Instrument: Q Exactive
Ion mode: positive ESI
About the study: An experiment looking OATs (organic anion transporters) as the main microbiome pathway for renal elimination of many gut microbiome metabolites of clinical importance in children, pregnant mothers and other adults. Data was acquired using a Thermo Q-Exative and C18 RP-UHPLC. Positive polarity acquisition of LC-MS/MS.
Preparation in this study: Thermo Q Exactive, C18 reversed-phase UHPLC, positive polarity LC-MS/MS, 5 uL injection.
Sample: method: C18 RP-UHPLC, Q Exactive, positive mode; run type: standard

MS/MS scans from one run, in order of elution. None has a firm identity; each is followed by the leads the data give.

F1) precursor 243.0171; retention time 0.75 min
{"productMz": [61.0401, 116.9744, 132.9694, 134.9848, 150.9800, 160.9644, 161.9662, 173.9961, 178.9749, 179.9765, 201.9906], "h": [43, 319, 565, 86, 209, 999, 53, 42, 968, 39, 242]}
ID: Reads as inorganic or metal-containing ion.

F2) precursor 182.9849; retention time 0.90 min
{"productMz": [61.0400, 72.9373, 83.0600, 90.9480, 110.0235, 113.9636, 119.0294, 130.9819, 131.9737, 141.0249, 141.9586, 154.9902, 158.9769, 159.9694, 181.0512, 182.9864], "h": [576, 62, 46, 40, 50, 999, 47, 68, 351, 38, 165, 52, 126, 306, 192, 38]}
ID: Reads as inorganic or metal-containing ion.

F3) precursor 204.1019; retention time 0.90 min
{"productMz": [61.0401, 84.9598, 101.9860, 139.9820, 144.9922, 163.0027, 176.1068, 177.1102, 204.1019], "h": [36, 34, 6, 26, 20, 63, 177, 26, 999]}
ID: Ion formula probably C12H14NO2+.

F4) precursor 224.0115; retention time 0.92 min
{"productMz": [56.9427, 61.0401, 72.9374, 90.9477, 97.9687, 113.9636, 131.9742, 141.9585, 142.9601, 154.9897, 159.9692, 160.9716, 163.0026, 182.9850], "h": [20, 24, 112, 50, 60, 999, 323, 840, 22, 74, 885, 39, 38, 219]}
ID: Reads as inorganic or metal-containing ion.

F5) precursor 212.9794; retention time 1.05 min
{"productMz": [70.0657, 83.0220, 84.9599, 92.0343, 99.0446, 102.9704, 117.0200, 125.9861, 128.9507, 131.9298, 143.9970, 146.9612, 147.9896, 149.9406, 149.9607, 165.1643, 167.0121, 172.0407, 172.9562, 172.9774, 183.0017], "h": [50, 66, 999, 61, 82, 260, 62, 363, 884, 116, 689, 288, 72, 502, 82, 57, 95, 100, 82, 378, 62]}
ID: Reads as inorganic or metal-containing ion.

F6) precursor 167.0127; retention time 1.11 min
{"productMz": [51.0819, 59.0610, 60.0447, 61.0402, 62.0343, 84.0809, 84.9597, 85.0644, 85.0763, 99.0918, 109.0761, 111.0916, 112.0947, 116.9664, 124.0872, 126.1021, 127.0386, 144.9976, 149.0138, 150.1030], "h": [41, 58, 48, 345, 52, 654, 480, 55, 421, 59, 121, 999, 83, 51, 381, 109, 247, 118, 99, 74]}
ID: No confident match or formula.

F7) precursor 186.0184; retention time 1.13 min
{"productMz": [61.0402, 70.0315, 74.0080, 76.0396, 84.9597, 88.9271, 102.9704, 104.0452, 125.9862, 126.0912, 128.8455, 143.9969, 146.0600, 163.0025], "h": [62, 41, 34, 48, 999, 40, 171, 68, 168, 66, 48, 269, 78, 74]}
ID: Reads as calcium adduct ion (CaC4H8N3O3+).

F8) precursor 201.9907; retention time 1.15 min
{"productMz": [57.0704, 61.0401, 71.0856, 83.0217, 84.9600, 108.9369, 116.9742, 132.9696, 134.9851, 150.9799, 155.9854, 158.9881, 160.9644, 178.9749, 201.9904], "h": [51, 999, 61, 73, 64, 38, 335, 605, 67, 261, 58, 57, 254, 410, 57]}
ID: Reads as inorganic or metal-containing ion. This scan alone may not settle the call.

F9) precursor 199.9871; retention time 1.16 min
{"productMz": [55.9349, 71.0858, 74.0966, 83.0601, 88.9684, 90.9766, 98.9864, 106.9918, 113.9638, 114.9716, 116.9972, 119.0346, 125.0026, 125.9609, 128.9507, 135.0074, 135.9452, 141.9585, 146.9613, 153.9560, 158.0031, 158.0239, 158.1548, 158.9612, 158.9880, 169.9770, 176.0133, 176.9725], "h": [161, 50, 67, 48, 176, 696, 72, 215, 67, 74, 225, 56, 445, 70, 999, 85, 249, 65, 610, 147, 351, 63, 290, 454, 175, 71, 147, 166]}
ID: Reads as inorganic or metal-containing ion.

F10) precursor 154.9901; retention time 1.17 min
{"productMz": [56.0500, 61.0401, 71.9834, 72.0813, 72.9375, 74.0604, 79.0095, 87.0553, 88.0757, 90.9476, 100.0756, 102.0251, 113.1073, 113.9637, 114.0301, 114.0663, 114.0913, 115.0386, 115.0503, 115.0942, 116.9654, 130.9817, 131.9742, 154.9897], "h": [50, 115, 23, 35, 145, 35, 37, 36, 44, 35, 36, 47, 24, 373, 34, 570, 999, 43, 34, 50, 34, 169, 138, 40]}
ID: Not annotated.

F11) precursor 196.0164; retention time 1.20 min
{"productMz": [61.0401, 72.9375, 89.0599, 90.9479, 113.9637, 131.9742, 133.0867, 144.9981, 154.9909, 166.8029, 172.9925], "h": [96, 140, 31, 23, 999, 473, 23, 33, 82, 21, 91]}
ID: Reads as inorganic or metal-containing ion.

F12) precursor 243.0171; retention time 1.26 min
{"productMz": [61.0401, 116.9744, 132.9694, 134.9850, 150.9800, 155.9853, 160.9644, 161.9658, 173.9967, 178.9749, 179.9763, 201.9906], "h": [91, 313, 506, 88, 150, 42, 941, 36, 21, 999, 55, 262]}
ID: Reads as inorganic or metal-containing ion.

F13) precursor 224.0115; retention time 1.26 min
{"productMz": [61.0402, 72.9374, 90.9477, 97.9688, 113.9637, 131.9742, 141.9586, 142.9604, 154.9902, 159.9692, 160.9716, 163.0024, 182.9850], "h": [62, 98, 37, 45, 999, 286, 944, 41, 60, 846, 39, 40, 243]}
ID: Reads as inorganic or metal-containing ion.

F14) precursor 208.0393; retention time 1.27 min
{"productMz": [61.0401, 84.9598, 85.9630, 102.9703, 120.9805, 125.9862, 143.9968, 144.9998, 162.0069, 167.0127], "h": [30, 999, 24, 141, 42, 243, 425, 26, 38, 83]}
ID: Reads as calcium adduct ion (CaC7H10N3O2+).

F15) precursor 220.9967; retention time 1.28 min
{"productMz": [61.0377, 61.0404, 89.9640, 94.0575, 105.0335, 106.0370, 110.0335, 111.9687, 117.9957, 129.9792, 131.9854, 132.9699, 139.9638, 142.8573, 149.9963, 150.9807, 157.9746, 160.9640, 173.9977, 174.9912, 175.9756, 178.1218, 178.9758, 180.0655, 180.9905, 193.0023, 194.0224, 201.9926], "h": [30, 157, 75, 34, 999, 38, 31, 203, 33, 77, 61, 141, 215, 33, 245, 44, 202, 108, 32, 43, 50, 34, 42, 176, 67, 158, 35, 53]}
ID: Reads as iron adduct ion (FeC3H9N4O4+). This scan alone may not settle the call.

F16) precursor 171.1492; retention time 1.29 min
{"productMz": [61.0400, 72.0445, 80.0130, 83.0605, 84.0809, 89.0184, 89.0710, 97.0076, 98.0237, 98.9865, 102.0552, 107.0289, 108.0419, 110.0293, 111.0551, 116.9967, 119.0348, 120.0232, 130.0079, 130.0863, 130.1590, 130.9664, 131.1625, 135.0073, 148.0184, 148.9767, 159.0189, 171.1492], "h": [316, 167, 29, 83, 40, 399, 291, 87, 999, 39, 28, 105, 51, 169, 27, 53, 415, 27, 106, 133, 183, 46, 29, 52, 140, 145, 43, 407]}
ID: Ion formula probably C9H19N2O+. This scan alone may not settle the call. Some main peaks are unassigned, so the spectrum may be mixed.

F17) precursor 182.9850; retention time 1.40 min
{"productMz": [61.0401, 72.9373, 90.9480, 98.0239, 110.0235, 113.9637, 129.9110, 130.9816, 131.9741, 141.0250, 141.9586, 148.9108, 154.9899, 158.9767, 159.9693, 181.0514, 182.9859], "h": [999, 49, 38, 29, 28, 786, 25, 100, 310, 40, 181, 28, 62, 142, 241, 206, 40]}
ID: Reads as inorganic or metal-containing ion. This scan alone may not settle the call.

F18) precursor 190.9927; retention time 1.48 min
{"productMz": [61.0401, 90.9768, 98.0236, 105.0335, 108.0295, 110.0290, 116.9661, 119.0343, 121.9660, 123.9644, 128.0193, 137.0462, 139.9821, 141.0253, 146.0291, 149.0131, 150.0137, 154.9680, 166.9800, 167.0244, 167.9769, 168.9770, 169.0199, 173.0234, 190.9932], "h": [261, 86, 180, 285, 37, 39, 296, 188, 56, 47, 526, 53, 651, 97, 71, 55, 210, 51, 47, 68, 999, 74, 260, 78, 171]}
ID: Reads as inorganic or metal-containing ion. This scan alone may not settle the call.

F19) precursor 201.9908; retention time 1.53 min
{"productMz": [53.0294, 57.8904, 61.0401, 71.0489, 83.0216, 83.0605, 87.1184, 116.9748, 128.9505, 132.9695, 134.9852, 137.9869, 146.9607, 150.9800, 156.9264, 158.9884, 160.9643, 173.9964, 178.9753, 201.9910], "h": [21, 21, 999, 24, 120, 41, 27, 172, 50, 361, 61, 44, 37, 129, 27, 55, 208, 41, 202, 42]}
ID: Reads as inorganic or metal-containing ion. This scan alone may not settle the call.
